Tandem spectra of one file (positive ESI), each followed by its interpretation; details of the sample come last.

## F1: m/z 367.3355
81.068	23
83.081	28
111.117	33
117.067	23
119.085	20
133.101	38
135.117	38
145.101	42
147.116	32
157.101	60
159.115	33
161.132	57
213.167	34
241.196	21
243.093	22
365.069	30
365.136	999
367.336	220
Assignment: Ion formula C27H43+; adduct and structure open. A better scan would help confirm this. Much of the strong signal is not assigned to this ion. Elutes at 7.9 min.

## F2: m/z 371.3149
81.067	66
83.084	96
85.100	67	C6H13+
89.057	237
95.085	82	C7H11+
97.064	38
97.101	159	C7H13+
109.100	76
111.077	43
111.117	59	C8H15+
121.099	126
135.115	126	C10H15+
137.133	37
139.109	132
149.131	83	C11H17+
153.128	64
163.144	71
167.144	50
171.133	43
177.164	66	C13H21+
181.160	69
185.150	45
191.178	58	C14H23+
195.169	42
199.170	48
209.189	46	C14H25O+
213.184	55	C13H25O2+
214.194	37
227.201	49
241.216	36
247.241	292
265.251	999	C18H33O+
266.257	170
283.262	455	C18H35O2+ (loss of C4H8O2)
284.265	110
335.290	53
Assignment: Ion formula C22H43O4+; adduct and structure open. A better scan would help confirm this. Elutes at 7.8 min.

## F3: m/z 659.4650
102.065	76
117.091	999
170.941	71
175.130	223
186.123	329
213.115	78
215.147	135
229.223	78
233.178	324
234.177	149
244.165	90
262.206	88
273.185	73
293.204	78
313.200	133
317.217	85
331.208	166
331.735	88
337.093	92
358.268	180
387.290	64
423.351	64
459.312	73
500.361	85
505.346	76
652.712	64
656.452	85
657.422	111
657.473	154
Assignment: By mass alone: 117.091 C6H13O2+, 102.065 C3H8N3O+. No formula scored well. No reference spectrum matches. Elutes at 7.8 min.

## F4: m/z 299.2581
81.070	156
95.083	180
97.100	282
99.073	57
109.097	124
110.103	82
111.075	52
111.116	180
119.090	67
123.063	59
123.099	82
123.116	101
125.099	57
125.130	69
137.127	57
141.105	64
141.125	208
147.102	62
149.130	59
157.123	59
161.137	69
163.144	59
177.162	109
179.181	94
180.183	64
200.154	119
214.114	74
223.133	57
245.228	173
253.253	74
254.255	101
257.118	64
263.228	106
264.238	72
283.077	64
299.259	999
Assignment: By mass alone: 123.116 C9H15+, 111.116 C8H15+, 81.070 C6H9+. No formula scored well. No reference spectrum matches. Elutes at 7.7 min.

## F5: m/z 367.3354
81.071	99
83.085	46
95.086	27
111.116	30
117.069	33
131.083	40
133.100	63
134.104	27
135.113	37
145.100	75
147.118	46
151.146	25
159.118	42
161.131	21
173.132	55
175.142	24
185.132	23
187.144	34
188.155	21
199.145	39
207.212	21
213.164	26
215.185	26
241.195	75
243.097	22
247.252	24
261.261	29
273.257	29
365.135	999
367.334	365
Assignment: Ion formula C27H43+; adduct and structure open. A better scan would help confirm this. Much of the strong signal is not assigned to this ion. Elutes at 7.9 min.

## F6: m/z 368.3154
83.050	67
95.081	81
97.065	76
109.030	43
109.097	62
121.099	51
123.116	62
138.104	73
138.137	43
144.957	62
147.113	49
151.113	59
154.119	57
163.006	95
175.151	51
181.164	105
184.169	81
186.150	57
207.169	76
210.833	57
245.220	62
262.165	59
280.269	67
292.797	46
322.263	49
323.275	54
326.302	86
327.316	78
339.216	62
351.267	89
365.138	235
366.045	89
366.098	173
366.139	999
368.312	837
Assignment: Ion formula probably C22H42NO3+. Elutes at 7.8 min.

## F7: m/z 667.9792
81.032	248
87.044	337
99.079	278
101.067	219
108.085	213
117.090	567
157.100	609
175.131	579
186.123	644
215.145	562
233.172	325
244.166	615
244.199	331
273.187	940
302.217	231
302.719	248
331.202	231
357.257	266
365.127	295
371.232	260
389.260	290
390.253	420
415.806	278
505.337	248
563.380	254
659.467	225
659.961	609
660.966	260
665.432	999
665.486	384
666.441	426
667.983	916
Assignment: By mass alone: 157.100 C12H13+, 117.090 C6H13O2+, 87.044 C4H7O2+. No formula scored well. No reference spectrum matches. Elutes at 7.9 min.

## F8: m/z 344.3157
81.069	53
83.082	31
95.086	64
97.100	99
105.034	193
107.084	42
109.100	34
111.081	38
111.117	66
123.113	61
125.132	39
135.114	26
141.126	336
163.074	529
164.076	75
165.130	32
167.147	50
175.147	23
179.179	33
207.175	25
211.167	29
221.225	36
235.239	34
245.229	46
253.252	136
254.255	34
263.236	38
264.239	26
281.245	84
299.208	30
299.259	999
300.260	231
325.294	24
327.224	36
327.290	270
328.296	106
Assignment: Likely formula C20H38O3 ([M+NH4]+, ion C20H42NO3+). Elutes at 7.7 min.

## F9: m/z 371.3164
81.067	67
83.083	194
85.099	41
89.059	177
95.084	93
97.100	103	C7H13+
101.061	48
107.084	49	C8H11+
109.101	37
111.080	61	C7H11O+
111.115	50
121.101	109	C9H13+
123.116	46	C9H15+
125.088	41
127.110	61	C8H15O+
129.091	47	C7H13O2+
135.115	127
137.132	56	C10H17+
139.111	82	C9H15O+
149.132	94	C11H17+
153.124	74
163.149	55
167.146	81
171.138	76
181.162	93
185.153	82	C11H21O2+
191.179	38
213.185	83
247.245	314
248.244	66
265.204	43
265.251	999	C18H33O+
266.253	192
283.262	334	C18H35O2+ (loss of C4H8O2)
335.293	79	C22H39O2+ (loss of 2 H2O)
353.296	57
Assignment: Ion formula probably C22H43O4+. A better scan would help confirm this. Elutes at 7.7 min.

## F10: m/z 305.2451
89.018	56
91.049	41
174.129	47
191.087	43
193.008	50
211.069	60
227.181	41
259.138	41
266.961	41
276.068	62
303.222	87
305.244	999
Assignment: Ion formula C18H34NaO2+; adduct and structure open. This ion alone may not settle the call. Elutes at 7.7 min.

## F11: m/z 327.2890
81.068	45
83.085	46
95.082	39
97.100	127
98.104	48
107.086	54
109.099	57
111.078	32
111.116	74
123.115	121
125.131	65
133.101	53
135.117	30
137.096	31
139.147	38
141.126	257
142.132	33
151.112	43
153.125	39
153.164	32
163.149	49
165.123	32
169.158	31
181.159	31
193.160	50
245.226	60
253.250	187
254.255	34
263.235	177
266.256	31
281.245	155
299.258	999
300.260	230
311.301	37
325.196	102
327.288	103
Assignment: Likely formula C20H38O3 ([M+H]+, ion C20H39O3+). Elutes at 7.7 min.

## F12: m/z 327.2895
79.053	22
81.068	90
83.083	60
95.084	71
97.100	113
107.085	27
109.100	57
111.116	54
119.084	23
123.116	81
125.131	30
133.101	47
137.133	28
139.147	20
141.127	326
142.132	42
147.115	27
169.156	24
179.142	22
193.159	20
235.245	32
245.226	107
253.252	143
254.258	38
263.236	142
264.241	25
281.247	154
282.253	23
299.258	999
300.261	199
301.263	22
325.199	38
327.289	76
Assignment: Likely formula C20H38O3 ([M+H]+, ion C20H39O3+). Elutes at 7.7 min.

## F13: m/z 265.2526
79.053	44	C6H7+
81.068	100
83.084	105	C6H11+
85.099	21
95.085	146	C7H11+
95.876	13
96.089	17
97.062	52
97.098	102
99.077	14
107.083	34
109.100	61	C8H13+
111.078	22
111.117	61	C8H15+
112.117	21
113.091	15
121.100	56	C9H13+
123.115	41	C9H15+
125.089	14
125.135	21
135.116	69	C10H15+
137.131	43	C10H17+
139.112	29
143.140	14
149.135	59
151.149	32
153.121	14
155.139	13
163.146	47
165.164	30	C12H21+
177.149	29
191.832	15
221.281	13
247.241	185	C18H31+ (loss of H2O)
248.247	64
265.252	999	precursor
Assignment: Ion formula C18H33O+; adduct and structure open. A better scan would help confirm this. Elutes at 7.7 min.

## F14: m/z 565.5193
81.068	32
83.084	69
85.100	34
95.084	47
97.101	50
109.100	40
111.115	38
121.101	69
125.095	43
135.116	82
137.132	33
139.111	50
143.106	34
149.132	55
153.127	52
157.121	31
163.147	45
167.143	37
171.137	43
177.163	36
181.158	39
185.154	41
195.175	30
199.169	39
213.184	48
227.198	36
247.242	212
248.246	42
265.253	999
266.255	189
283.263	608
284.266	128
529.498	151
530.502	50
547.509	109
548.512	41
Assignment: Ion formula C36H69O4+; adduct and structure open. Elutes at 7.7 min.

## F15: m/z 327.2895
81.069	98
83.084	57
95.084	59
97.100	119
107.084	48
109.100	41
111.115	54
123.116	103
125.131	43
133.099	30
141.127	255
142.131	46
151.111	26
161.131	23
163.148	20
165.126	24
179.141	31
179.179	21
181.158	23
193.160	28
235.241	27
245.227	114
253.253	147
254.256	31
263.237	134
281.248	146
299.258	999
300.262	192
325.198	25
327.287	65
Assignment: Ion formula probably C20H39O3+. A better scan would help confirm this. Elutes at 7.7 min.

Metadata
Source: Homo sapiens
Mass spectrometer: maXis
This injection: material: feces
Dataset: Danone fermentation study
Accession: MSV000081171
